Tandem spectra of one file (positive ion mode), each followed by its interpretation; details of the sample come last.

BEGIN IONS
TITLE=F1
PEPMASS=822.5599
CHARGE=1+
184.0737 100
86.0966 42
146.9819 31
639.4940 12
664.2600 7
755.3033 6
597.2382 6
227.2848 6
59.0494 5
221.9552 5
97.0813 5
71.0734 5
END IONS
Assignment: By mass alone: 86.0966 C5H12N+, 59.0494 C3H7O+. RT = 526 s

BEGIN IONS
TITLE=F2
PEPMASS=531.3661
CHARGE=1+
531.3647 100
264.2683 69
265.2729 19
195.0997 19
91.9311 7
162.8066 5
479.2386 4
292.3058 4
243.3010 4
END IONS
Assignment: Ion formula probably C30H52NaO6+. This scan alone may not settle the call. RT = 513 s

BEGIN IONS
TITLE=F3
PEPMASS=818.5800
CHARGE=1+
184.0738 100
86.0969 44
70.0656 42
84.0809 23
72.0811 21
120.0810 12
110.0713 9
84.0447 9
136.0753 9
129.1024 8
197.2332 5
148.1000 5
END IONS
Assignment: By mass alone: 129.1024 C6H13N2O+, 120.0810 C8H10N+, 110.0713 C5H8N3+, 86.0969 C5H12N+, 84.0809 C5H10N+, 84.0447 C4H6NO+, 72.0811 C4H10N+, 70.0656 C4H8N+. Commonly read as 84.0809 (lysine or pipecolate immonium), 70.0656 (proline immonium), though other structures fit. RT = 713 s

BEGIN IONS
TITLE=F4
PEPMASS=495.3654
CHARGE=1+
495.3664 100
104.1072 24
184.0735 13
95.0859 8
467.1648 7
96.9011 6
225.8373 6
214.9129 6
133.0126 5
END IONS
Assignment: By mass alone: 104.1072 C5H14NO+, 95.0859 C7H11+. Commonly read as 104.1072 (choline), though other structures fit. RT = 506 s

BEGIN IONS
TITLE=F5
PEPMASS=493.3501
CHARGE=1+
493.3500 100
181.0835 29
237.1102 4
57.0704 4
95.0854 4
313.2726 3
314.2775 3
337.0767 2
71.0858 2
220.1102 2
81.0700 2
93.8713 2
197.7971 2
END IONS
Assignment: Ion formula probably C27H50NaO6+. RT = 523 s.
Fragment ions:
- 57.0704 C4H9+
- 71.0858 C5H11+
- 81.0700 C6H9+
- 95.0854 C7H11+
- 181.0835 C8H14NaO3+
- 237.1102 C11H18NaO4+
- 493.3500 C27H50NaO6+ precursor

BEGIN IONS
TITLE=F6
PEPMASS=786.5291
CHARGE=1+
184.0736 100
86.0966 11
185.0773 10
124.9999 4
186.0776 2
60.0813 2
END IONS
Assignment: Ion formula probably C42H77NO10P+. RT = 495 s.
Fragment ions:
- 86.0966 C5H12N+
- 184.0736 C5H15NO4P+

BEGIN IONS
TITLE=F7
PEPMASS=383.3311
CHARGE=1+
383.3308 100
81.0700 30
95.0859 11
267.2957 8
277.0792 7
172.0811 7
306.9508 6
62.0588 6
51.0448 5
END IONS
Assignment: Ion formula probably C27H43O+. RT = 531 s.
Candidates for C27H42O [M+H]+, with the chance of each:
- 0.38 3,5-cholestadien-7-one, CC(C)CCCC(C)C1CCC2C3C(=O)C=C4C=CCCC4(C)C3CCC12C
- 0.07 CC(C)CCCC(C)C1CCC2C3C(C=O)=C4C=CCCC4(C)C3CCC12C
- 0.03 CC(C)CCCC(C)C1CCC2C3CC=C4C(=O)C=CCC4(C)C3CCC12C
- 0.52 none of these
Fragment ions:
- 81.0700 C6H9+
- 95.0859 C7H11+
- 383.3308 C27H43O+ precursor

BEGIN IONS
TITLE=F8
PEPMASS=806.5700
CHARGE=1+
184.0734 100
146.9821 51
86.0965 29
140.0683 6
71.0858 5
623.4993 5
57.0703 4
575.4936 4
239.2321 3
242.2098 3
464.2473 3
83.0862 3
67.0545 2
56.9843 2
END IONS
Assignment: Ion formula probably C44H82NNaO8P+. RT = 504 s.
Fragment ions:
- 71.0858 C5H11+
- 86.0965 C5H12N+
- 140.0683 C5H11NNaO2+
- 146.9821 C2H5NaO4P+

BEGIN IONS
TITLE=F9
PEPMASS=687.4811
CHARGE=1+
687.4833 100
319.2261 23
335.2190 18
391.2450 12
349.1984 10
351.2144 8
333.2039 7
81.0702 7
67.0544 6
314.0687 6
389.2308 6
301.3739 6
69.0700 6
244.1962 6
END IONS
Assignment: By mass alone: 81.0702 C6H9+, 69.0700 C5H9+, 67.0544 C5H7+. RT = 517 s

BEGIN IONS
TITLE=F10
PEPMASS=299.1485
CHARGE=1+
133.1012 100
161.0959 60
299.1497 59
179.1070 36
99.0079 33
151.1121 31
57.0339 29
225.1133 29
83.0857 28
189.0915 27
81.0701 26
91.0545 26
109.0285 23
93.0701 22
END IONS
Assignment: Ion C15H23O6+, likely [M+H]+ of C15H22O6; structure open. RT = 509 s.
Fragment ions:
- 57.0339 C3H5O+
- 81.0701 C6H9+
- 83.0857 C6H11+
- 91.0545 C7H7+
- 93.0701 C7H9+
- 99.0079 C4H3O3+
- 109.0285 C6H5O2+
- 133.1012 C10H13+
- 151.1121 C10H15O+
- 161.0959 C11H13O+
- 179.1070 C11H15O2+
- 189.0915 C12H13O2+
- 225.1133 C12H17O4+ loss of C3H6O2
- 299.1497 C15H23O6+ precursor

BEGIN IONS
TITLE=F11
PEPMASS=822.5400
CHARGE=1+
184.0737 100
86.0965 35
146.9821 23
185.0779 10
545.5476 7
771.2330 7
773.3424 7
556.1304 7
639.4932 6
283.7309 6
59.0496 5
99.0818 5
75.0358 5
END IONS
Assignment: By mass alone: 86.0965 C5H12N+, 59.0496 C3H7O+. RT = 541 s

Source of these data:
Organism or sample type: Mus musculus
Mass spectrometer: Q Exactive
Material: colon
Method: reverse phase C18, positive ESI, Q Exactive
Extract: methanol-water (1:1)
Study: ABX 3D Mouse Plates 1-16
